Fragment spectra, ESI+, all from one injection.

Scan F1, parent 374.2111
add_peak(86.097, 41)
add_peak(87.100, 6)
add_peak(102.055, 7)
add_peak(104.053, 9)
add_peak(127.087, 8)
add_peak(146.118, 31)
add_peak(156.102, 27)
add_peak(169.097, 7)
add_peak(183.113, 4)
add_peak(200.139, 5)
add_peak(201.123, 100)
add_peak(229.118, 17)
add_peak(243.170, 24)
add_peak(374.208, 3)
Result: Low-mass fragments fit 169.097 C8H13N2O2+, 156.102 C8H14NO2+, 146.118 C7H16NO2+, 127.087 C6H11N2O+, 102.055 C4H8NO2+, 86.097 C5H12N+. Ranked ion formulas (unconfirmed): C17H32N3O4S+ (score 0.10, explains 92%). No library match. tR 4.9 min.

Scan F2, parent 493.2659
add_peak(84.045, 11) C4H6NO+
add_peak(86.097, 68) C5H12N+
add_peak(102.055, 5) C4H8NO2+
add_peak(116.071, 19) C5H10NO2+
add_peak(120.081, 100) C8H10N+
add_peak(136.076, 6) C8H10NO+
add_peak(143.118, 6) C7H15N2O+
add_peak(144.066, 20) C6H10NO3+
add_peak(162.076, 6) C6H12NO4+
add_peak(176.092, 54) C7H14NO4+
add_peak(187.108, 6) C8H15N2O3+
add_peak(191.118, 21) C11H15N2O+
add_peak(196.097, 11) C10H14NO3+
add_peak(197.128, 7) C10H17N2O2+
add_peak(199.180, 13) C11H23N2O+
add_peak(211.144, 7) C11H19N2O2+
add_peak(215.103, 5) C9H15N2O4+
add_peak(215.139, 8) C10H19N2O3+
add_peak(219.113, 23) C12H15N2O2+
add_peak(227.175, 8) C12H23N2O2+
add_peak(229.154, 11) C11H21N2O3+
add_peak(233.113, 10) C9H17N2O5+
add_peak(233.165, 15) C14H21N2O+
add_peak(261.160, 7) C15H21N2O2+
add_peak(263.139, 7) C14H19N2O3+
add_peak(267.134, 8) C13H19N2O4+
add_peak(275.160, 14) C12H23N2O5+
add_peak(323.160, 6) C16H23N2O5+
Result: Ion C24H37N4O7+, likely [M+H]+ of C24H36N4O7; structure open. A better scan would help confirm this. (p = 0.80). tR 4.9 min.

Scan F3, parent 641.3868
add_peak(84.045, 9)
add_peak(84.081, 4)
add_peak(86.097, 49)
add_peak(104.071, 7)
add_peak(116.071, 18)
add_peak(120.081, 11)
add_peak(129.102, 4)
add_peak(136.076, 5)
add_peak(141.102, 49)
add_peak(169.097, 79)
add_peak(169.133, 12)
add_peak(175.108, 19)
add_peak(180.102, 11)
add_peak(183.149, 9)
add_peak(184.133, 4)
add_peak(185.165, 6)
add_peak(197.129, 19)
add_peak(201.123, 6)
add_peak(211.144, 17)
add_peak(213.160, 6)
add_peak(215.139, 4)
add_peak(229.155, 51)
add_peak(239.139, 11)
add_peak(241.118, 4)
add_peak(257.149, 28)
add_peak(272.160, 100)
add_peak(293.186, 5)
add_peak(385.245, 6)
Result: Ranked ion formulas (unconfirmed): C30H53N6O9+ (score 0.54, explains 100%). Top candidate: [M+H]+ of C30H52N6O9. If C30H53N6O9+: fragment formulas: 293.186 C16H25N2O3+, 272.160 C12H22N3O4+, 257.149 C12H21N2O4+, 241.118 C11H17N2O4+, 239.139 C12H19N2O3+, 229.155 C11H21N2O3+, 215.139 C10H19N2O3+, 213.160 C11H21N2O2+, 211.144 C11H19N2O2+, 201.123 C9H17N2O3+, 197.129 C10H17N2O2+, 185.165 C10H21N2O+, 184.133 C10H18NO2+, 183.149 C10H19N2O+, 180.102 C10H14NO2+, 175.108 C7H15N2O3+, 169.133 C9H17N2O+, 169.097 C8H13N2O2+, 141.102 C7H13N2O+, 136.076 C8H10NO+, 120.081 C8H10N+, 116.071 C5H10NO2+, 104.071 C4H10NO2+, 86.097 C5H12N+, 84.081 C5H10N+, 84.045 C4H6NO+. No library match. tR 5.1 min.

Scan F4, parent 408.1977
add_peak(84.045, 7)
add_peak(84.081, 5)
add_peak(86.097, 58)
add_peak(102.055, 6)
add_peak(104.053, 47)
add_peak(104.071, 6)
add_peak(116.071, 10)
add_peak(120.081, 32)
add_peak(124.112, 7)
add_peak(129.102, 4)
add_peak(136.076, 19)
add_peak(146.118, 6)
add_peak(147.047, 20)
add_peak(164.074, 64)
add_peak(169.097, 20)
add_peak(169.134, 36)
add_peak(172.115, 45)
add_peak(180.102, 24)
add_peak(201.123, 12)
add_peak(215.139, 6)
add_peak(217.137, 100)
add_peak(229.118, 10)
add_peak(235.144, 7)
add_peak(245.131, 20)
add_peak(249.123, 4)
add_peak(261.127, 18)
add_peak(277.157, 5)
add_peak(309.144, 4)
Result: Low-mass fragments fit 169.134 C9H17N2O+, 169.097 C8H13N2O2+, 146.118 C7H16NO2+, 136.076 C8H10NO+, 124.112 C8H14N+, 120.081 C8H10N+, 116.071 C5H10NO2+, 104.071 C4H10NO2+, 102.055 C4H8NO2+, 86.097 C5H12N+, 84.045 C4H6NO+. Formula: undetermined. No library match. tR 5.1 min.

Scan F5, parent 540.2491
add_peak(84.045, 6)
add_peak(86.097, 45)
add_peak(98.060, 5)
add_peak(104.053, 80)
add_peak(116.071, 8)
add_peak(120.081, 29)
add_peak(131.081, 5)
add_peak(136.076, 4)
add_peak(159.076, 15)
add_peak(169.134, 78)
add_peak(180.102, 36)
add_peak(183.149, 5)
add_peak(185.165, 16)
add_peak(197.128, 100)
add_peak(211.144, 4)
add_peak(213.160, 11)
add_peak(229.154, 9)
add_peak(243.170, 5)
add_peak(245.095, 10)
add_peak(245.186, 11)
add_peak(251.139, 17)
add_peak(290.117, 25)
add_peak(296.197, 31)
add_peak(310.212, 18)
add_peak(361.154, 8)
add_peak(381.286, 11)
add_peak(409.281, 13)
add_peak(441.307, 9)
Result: Low-mass fragments fit 169.134 C9H17N2O+, 159.076 C6H11N2O3+, 131.081 C5H11N2O2+, 120.081 C8H10N+, 116.071 C5H10NO2+, 98.060 C5H8NO+, 86.097 C5H12N+, 84.045 C4H6NO+. Formula: undetermined. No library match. tR 5.2 min.

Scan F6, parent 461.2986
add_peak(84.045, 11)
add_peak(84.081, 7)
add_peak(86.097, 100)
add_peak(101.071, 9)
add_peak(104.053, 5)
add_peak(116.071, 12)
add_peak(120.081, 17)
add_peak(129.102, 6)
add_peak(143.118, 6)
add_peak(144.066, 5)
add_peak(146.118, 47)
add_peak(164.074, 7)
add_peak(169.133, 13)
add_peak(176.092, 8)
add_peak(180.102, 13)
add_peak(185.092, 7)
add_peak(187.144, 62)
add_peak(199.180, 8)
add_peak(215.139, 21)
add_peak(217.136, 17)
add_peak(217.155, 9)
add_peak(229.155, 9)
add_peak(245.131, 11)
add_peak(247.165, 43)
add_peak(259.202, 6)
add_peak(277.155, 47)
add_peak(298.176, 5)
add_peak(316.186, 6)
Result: Low-mass fragments fit 169.133 C9H17N2O+, 146.118 C7H16NO2+, 144.066 C6H10NO3+, 143.118 C7H15N2O+, 129.102 C6H13N2O+, 120.081 C8H10N+, 116.071 C5H10NO2+, 101.071 C4H9N2O+, 86.097 C5H12N+, 84.081 C5H10N+, 84.045 C4H6NO+. Ranked ion formulas (unconfirmed): C24H42N2NaO5+ (score 0.08, explains 89%). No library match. tR 5.2 min.

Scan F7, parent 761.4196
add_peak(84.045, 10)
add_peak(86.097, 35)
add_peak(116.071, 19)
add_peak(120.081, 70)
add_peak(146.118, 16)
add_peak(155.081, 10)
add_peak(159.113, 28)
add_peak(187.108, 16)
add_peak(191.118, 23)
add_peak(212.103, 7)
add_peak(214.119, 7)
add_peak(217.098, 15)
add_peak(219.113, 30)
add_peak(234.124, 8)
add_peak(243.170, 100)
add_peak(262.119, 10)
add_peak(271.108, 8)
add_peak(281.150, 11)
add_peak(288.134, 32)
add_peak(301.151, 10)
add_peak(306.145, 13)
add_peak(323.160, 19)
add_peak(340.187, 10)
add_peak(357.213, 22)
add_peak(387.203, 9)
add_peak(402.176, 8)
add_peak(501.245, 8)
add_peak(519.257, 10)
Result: Low-mass fragments fit 159.113 C7H15N2O2+, 155.081 C7H11N2O2+, 146.118 C7H16NO2+, 120.081 C8H10N+, 116.071 C5H10NO2+, 86.097 C5H12N+. Formula: undetermined. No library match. tR 5.3 min.

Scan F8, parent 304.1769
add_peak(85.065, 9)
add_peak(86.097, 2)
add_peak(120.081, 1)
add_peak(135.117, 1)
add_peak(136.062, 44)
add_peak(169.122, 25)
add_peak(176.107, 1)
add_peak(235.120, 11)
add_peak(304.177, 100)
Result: Low-mass fragments fit 169.122 C10H17O2+, 136.062 C5H6N5+, 86.097 C5H12N+, 85.065 C5H9O+. Formula: undetermined. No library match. tR 5.6 min.

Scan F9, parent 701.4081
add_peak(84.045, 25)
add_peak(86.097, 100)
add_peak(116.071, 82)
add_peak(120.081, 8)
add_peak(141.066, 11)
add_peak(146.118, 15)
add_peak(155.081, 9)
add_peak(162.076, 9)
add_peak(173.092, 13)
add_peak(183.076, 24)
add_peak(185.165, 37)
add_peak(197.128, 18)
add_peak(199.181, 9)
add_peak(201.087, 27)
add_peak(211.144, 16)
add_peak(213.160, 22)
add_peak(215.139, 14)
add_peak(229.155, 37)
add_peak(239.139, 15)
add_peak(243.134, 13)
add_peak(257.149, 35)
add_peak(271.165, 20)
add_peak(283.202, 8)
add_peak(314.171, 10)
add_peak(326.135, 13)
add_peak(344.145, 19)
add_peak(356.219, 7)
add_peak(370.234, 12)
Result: Low-mass fragments fit 173.092 C7H13N2O3+, 162.076 C6H12NO4+, 155.081 C7H11N2O2+, 146.118 C7H16NO2+, 141.066 C6H9N2O2+, 120.081 C8H10N+, 116.071 C5H10NO2+, 86.097 C5H12N+, 84.045 C4H6NO+. Formula: undetermined. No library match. tR 5.8 min.

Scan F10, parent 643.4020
add_peak(84.045, 10) C4H6NO+
add_peak(86.097, 100) C5H12N+
add_peak(102.055, 6) C4H8NO2+
add_peak(116.071, 24) C5H10NO2+
add_peak(120.081, 8) C8H10N+
add_peak(136.076, 6) C8H10NO+
add_peak(143.118, 8) C7H15N2O+
add_peak(159.076, 7) C6H11N2O3+
add_peak(171.113, 6) C8H15N2O2+
add_peak(176.092, 9) C7H14NO4+
add_peak(183.113, 12) C9H15N2O2+
add_peak(185.165, 30) C10H21N2O+
add_peak(187.071, 16) C7H11N2O4+
add_peak(199.180, 7) C11H23N2O+
add_peak(211.144, 7) C11H19N2O2+
add_peak(213.160, 29) C11H21N2O2+
add_peak(215.104, 6)
add_peak(215.139, 15) C10H19N2O3+
add_peak(229.155, 12) C11H21N2O3+
add_peak(243.134, 17) C11H19N2O4+
add_peak(243.171, 9) C12H23N2O3+
add_peak(257.150, 7) C12H21N2O4+
add_peak(273.145, 7) C12H21N2O5+
add_peak(286.140, 11) C12H20N3O5+
add_peak(300.155, 12) C13H22N3O5+
add_peak(318.166, 6) C13H24N3O6+
add_peak(328.185, 5)
add_peak(399.222, 12)
Result: Ion C30H55N6O9+, likely [M+H]+ of C30H54N6O9; structure open. Class: Carboxylic acids and derivatives. A better scan would help confirm this. (p = 0.87). tR 5.9 min.

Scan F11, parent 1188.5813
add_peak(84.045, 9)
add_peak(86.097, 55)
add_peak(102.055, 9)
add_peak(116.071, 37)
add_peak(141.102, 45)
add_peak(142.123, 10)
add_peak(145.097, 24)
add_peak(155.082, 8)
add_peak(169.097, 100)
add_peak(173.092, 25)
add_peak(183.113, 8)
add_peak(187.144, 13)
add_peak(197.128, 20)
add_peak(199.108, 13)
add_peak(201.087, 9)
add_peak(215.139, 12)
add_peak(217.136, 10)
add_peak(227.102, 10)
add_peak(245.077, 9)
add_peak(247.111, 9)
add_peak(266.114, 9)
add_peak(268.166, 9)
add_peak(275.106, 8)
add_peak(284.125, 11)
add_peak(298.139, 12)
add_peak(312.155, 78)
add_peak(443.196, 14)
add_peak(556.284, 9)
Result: Low-mass fragments fit 173.092 C7H13N2O3+, 169.097 C8H13N2O2+, 155.082 C7H11N2O2+, 145.097 C6H13N2O2+, 142.123 C8H16NO+, 141.102 C7H13N2O+, 116.071 C5H10NO2+, 102.055 C4H8NO2+, 86.097 C5H12N+, 84.045 C4H6NO+. Formula: undetermined. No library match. tR 6.0 min.

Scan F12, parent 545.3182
add_peak(84.045, 21) C4H6NO+
add_peak(86.097, 66) C5H12N+
add_peak(98.060, 16) C5H8NO+
add_peak(104.053, 3)
add_peak(104.071, 4)
add_peak(116.071, 59) C5H10NO2+
add_peak(120.081, 2)
add_peak(141.066, 3)
add_peak(146.118, 16) C7H16NO2+
add_peak(152.107, 12) C9H14NO+
add_peak(180.102, 4) C10H14NO2+
add_peak(184.133, 8) C10H18NO2+
add_peak(195.076, 3)
add_peak(197.128, 36) C10H17N2O2+
add_peak(211.144, 26) C11H19N2O2+
add_peak(225.124, 5) C11H17N2O3+
add_peak(227.103, 2)
add_peak(229.155, 68) C11H21N2O3+
add_peak(239.139, 2)
add_peak(241.118, 8) C11H17N2O4+
add_peak(257.150, 76) C12H21N2O4+
add_peak(259.129, 5) C11H19N2O5+
add_peak(269.113, 4) C12H17N2O5+
add_peak(271.165, 100) C13H23N2O4+
add_peak(287.122, 2)
add_peak(289.176, 13) C13H25N2O5+
add_peak(400.208, 9) C18H30N3O7+
add_peak(414.224, 3)
Result: Ion C25H45N4O9+, likely [M+H]+ of C25H44N4O9; structure open. A better scan would help confirm this. (p = 0.88). tR 6.0 min.

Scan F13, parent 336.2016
add_peak(75.045, 9) C3H7O2+
add_peak(79.055, 13) C6H7+
add_peak(81.070, 9) C6H9+
add_peak(84.045, 7) C4H6NO+
add_peak(84.081, 6) C5H10N+
add_peak(86.097, 37) C5H12N+
add_peak(87.045, 9) C4H7O2+
add_peak(91.055, 10) C7H7+
add_peak(93.070, 14) C7H9+
add_peak(95.050, 8) C6H7O+
add_peak(95.086, 23) C7H11+
add_peak(101.060, 11) C5H9O2+
add_peak(105.070, 8) C8H9+
add_peak(107.050, 8) C7H7O+
add_peak(107.086, 6) C8H11+
add_peak(109.065, 9) C7H9O+
add_peak(111.045, 8) C6H7O2+
add_peak(116.071, 6) C5H10NO2+
add_peak(119.071, 10) C5H11O3+
add_peak(120.081, 16) C8H10N+
add_peak(121.101, 7) C9H13+
add_peak(124.076, 14) C7H10NO+
add_peak(152.057, 100)
add_peak(163.076, 6) C10H11O2+
add_peak(195.102, 8)
add_peak(301.144, 7)
add_peak(304.193, 7)
add_peak(319.155, 7)
Result: Best ion formula, uncertain: C15H30NO7+. This ion alone may not settle the call. (p = 0.86). tR 6.1 min.

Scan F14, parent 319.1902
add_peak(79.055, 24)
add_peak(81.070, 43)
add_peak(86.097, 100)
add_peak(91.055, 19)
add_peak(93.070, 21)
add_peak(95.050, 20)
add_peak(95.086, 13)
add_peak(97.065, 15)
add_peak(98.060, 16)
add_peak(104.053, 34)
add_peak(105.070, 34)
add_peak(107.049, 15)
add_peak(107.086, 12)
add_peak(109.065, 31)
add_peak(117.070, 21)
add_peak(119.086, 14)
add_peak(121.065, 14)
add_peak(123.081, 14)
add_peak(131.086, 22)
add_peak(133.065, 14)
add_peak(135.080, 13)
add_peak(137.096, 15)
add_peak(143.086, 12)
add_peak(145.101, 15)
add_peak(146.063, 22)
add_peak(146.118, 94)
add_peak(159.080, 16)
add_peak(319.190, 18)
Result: Low-mass fragments fit 146.118 C7H16NO2+, 145.101 C11H13+, 143.086 C11H11+, 137.096 C9H13O+, 135.080 C9H11O+, 131.086 C10H11+, 123.081 C8H11O+, 121.065 C8H9O+, 119.086 C9H11+, 117.070 C9H9+, 109.065 C7H9O+, 107.086 C8H11+, 107.049 C7H7O+, 105.070 C8H9+, 98.060 C5H8NO+, 97.065 C6H9O+, 95.086 C7H11+, 95.050 C6H7O+, 93.070 C7H9+, 91.055 C7H7+, 86.097 C5H12N+, 81.070 C6H9+, 79.055 C6H7+. Formula: undetermined. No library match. tR 6.6 min.

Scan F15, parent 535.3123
add_peak(84.045, 8) C4H6NO+
add_peak(86.097, 100) C5H12N+
add_peak(102.055, 6) C4H8NO2+
add_peak(116.071, 23) C5H10NO2+
add_peak(120.081, 60) C8H10N+
add_peak(138.091, 4)
add_peak(146.118, 20) C7H16NO2+
add_peak(170.118, 11) C9H16NO2+
add_peak(180.102, 54) C10H14NO2+
add_peak(183.113, 40) C9H15N2O2+
add_peak(186.091, 11) C12H12NO+
add_peak(197.129, 17) C10H17N2O2+
add_peak(199.181, 8) C11H23N2O+
add_peak(211.145, 5) C11H19N2O2+
add_peak(215.139, 79) C10H19N2O3+
add_peak(225.124, 12) C11H17N2O3+
add_peak(227.176, 5) C12H23N2O2+
add_peak(229.155, 8) C11H21N2O3+
add_peak(233.166, 4)
add_peak(243.134, 84) C11H19N2O4+
add_peak(245.186, 6) C12H25N2O3+
add_peak(249.124, 5) C13H17N2O3+
add_peak(257.149, 5) C12H21N2O4+
add_peak(263.139, 17) C14H19N2O3+
add_peak(291.134, 15) C15H19N2O4+
add_peak(293.186, 35) C16H25N2O3+
add_peak(309.145, 6) C15H21N2O5+
add_peak(356.218, 7) C17H30N3O5+
Result: Ion C27H43N4O7+, likely [M+H]+ of C27H42N4O7; structure open. (p = 0.82). tR 6.7 min.

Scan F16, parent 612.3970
add_peak(84.045, 7) C4H6NO+
add_peak(84.081, 3)
add_peak(86.097, 37) C5H12N+
add_peak(98.060, 2)
add_peak(104.107, 14) C5H14NO+
add_peak(109.065, 2)
add_peak(116.071, 17) C5H10NO2+
add_peak(120.081, 6) C8H10N+
add_peak(129.102, 2)
add_peak(132.102, 3)
add_peak(144.066, 4)
add_peak(146.118, 9) C7H16NO2+
add_peak(176.092, 4)
add_peak(180.102, 2)
add_peak(183.149, 14) C10H19N2O+
add_peak(184.133, 3)
add_peak(197.129, 6) C10H17N2O2+
add_peak(211.144, 13) C11H19N2O2+
add_peak(213.124, 5) C10H17N2O3+
add_peak(229.155, 32) C11H21N2O3+
add_peak(241.118, 5) C11H17N2O4+
add_peak(243.170, 100) C12H23N2O3+
add_peak(257.150, 29) C12H21N2O4+
add_peak(271.165, 2)
add_peak(354.203, 5) C17H28N3O5+
add_peak(356.254, 10) C18H34N3O4+
add_peak(370.234, 4)
Result: Best ion formula, uncertain: C30H54N5O8+. (p = 0.81). tR 6.8 min.

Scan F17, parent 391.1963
add_peak(79.055, 14) C6H7+
add_peak(81.071, 15) C6H9+
add_peak(83.050, 100) C5H7O+
add_peak(87.045, 60) C4H7O2+
add_peak(91.055, 14) C7H7+
add_peak(93.070, 14) C7H9+
add_peak(95.050, 10) C6H7O+
add_peak(95.086, 9) C7H11+
add_peak(101.060, 80) C5H9O2+
add_peak(105.070, 14) C8H9+
add_peak(107.050, 13) C7H7O+
add_peak(107.086, 9) C8H11+
add_peak(109.065, 16) C7H9O+
add_peak(115.076, 37) C6H11O2+
add_peak(117.070, 10) C9H9+
add_peak(119.071, 26) C5H11O3+
add_peak(119.085, 10) C9H11+
add_peak(121.065, 10) C8H9O+
add_peak(131.086, 12) C10H11+
add_peak(135.081, 9) C9H11O+
add_peak(137.060, 10) C8H9O2+
add_peak(143.086, 9) C11H11+
add_peak(145.101, 13) C11H13+
add_peak(147.080, 10) C10H11O+
add_peak(149.023, 53) C8H5O3+
add_peak(155.071, 24) C8H11O3+
add_peak(169.086, 18) C9H13O3+
add_peak(187.112, 21) C13H15O+
Result: Best ion formula, uncertain: C18H31O9+. (p = 0.65). tR 8.1 min.

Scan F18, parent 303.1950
add_peak(79.055, 44) C6H7+
add_peak(81.071, 45) C6H9+
add_peak(91.055, 51) C7H7+
add_peak(93.070, 49) C7H9+
add_peak(102.055, 83)
add_peak(105.070, 58) C8H9+
add_peak(107.086, 36) C8H11+
add_peak(109.065, 42) C7H9O+
add_peak(117.070, 41) C9H9+
add_peak(119.086, 44) C9H11+
add_peak(129.070, 39) C10H9+
add_peak(131.086, 50) C10H11+
add_peak(133.101, 36) C10H13+
add_peak(143.086, 42) C11H11+
add_peak(145.101, 55) C11H13+
add_peak(147.080, 36) C10H11O+
add_peak(155.086, 39) C12H11+
add_peak(157.101, 43) C12H13+
add_peak(169.101, 58) C13H13+
add_peak(171.117, 33) C13H15+
add_peak(183.117, 43) C14H15+
add_peak(187.112, 41) C13H15O+
add_peak(211.148, 73) C16H19+ (loss of C3H8O3)
add_peak(225.128, 40) C16H17O+ (loss of C3H10O2)
add_peak(254.147, 48)
add_peak(271.172, 69)
add_peak(285.186, 63) C19H25O2+ (loss of H2O)
add_peak(303.196, 100) precursor
Result: Ion formula C19H27O3+; adduct and structure open. (p = 0.98). tR 8.6 min.

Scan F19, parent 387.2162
add_peak(75.045, 76) C3H7O2+
add_peak(79.055, 44) C6H7+
add_peak(81.070, 45) C6H9+
add_peak(85.029, 48) C4H5O2+
add_peak(91.055, 45) C7H7+
add_peak(93.070, 45) C7H9+
add_peak(95.050, 29) C6H7O+
add_peak(105.070, 46) C8H9+
add_peak(107.050, 38) C7H7O+
add_peak(107.086, 30) C8H11+
add_peak(109.065, 38) C7H9O+
add_peak(117.070, 39) C9H9+
add_peak(119.086, 42) C9H11+
add_peak(121.065, 29) C8H9O+
add_peak(129.070, 30) C10H9+
add_peak(131.086, 40) C10H11+
add_peak(133.101, 37) C10H13+
add_peak(135.081, 31) C9H11O+
add_peak(137.060, 46) C8H9O2+
add_peak(143.086, 30) C11H11+
add_peak(145.101, 28) C11H13+
add_peak(147.080, 32) C10H11O+
add_peak(159.080, 28) C11H11O+
add_peak(161.096, 32) C11H13O+
add_peak(243.101, 51) C15H15O3+
add_peak(325.143, 85) C20H21O4+ (loss of C3H10O)
add_peak(357.169, 100) C21H25O5+ (loss of C2H6)
add_peak(375.180, 27)
Result: Ion C23H31O5+, likely [M+H]+ of C23H30O5; structure open. (p = 0.84). tR 9.7 min.

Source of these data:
Source given for the study: environmental samples
Mass spectrometer: Q Exactive
Extract: PPL solid-phase extraction
Material: seawater dissolved organic matter
Method: positive mode
Study: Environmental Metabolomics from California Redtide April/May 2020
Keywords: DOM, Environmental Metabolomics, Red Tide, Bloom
